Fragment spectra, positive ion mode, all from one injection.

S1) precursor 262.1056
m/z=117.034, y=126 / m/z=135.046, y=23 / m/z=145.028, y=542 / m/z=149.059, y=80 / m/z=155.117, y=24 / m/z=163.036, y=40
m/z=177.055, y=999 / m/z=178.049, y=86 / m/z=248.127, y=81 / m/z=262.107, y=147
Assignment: Tentative formulas, best first: C14H16NO4+, score 0.56. If right, neutral C14H15NO4, [M+H]+. Under C14H16NO4+: peaks explained: 178.049 C9H8NO3+, 177.055 C10H9O3+, 149.059 C9H9O2+, 145.028 C9H5O2+, 117.034 C8H5O+. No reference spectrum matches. tR 2.0 min.

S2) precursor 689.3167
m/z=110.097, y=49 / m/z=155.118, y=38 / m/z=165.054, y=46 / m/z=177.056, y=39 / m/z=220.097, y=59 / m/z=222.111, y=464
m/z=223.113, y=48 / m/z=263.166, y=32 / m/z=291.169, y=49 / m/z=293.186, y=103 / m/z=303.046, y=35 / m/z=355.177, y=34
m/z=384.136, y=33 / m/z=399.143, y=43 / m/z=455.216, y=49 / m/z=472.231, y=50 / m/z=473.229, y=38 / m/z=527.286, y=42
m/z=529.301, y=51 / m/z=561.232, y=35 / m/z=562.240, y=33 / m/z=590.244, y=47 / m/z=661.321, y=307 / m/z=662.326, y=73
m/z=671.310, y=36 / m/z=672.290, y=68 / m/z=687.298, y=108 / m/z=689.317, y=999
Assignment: Precursor loses NH3 to 672.290, CO to 661.321. Small ions: 110.097 C7H12N+. Tentative formulas, best first: C37H45N4O9+, score 0.39. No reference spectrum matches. tR 2.7 min.

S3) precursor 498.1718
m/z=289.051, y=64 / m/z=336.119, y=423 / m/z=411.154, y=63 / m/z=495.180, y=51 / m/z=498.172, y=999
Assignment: Tentatively COc1cc(C=CC(=O)NCCc2ccc(O)cc2)ccc1OC1OC(CO)C(O)C(O)C1O or a related isomer (C24H29NO9, [M+Na]+). Class: Organooxygen compounds. This scan alone may not settle the call. tR 2.7 min.
Chance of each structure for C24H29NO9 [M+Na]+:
6% COc1cc(C=CC(=O)NCCc2ccc(O)cc2)ccc1OC1OC(CO)C(O)C(O)C1O
5% COc1cc2c(cc1OC1OC(CO)C(O)C(O)C1O)CCN1C(=O)C=C3C=CC(OC)CC321
89% not listed

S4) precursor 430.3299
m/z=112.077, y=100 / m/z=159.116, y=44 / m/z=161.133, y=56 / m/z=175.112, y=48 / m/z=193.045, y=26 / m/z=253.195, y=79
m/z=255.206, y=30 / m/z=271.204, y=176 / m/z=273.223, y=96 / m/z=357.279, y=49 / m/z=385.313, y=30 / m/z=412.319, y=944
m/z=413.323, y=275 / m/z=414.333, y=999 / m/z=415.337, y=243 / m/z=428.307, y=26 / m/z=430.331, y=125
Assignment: C27H44NO3+; most likely C27H43NO3 as [M+H]+. No structure assigned. tR 3.0 min.

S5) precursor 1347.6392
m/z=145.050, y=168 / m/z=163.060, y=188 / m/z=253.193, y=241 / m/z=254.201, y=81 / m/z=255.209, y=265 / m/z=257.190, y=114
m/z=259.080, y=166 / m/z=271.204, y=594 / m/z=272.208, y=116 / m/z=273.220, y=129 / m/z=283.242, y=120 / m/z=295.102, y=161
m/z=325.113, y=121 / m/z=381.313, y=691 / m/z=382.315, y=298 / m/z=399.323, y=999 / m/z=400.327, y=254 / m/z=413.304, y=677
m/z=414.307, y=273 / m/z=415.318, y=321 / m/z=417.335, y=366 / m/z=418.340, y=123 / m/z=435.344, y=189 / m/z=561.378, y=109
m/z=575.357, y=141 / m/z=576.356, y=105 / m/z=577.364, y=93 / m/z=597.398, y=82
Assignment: Formula: undetermined. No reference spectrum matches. tR 3.3 min.

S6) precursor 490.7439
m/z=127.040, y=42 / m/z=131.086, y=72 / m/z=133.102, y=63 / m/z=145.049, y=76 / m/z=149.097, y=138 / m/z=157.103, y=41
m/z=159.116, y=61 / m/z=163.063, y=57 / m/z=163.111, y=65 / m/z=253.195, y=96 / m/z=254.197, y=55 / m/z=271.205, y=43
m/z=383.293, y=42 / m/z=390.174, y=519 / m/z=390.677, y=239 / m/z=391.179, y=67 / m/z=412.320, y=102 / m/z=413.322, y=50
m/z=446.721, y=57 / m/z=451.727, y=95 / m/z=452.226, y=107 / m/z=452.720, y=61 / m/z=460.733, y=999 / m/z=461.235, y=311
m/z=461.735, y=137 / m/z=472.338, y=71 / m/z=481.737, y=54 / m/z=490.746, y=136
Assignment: Precursor loses CH2O to 460.733. Small ions: 133.102 C10H13+, 131.086 C10H11+. Formula: undetermined. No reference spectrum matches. tR 3.4 min.

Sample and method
Organism: Solanum lycopersicum
MS platform: maXis
Preparation in this study: Tissue extracted in 2:2:1 ethyl acetate:methanol:water with bead beating, dried, resuspended in 9:1 methanol:water; C18 Kinetex UHPLC, water/acetonitrile formic acid gradient, Bruker maXis QTOF ESI positive DDA.
Method: maXis QTOF, C18, positive mode
Material: flower
Study: 3D Nightshade MaXis
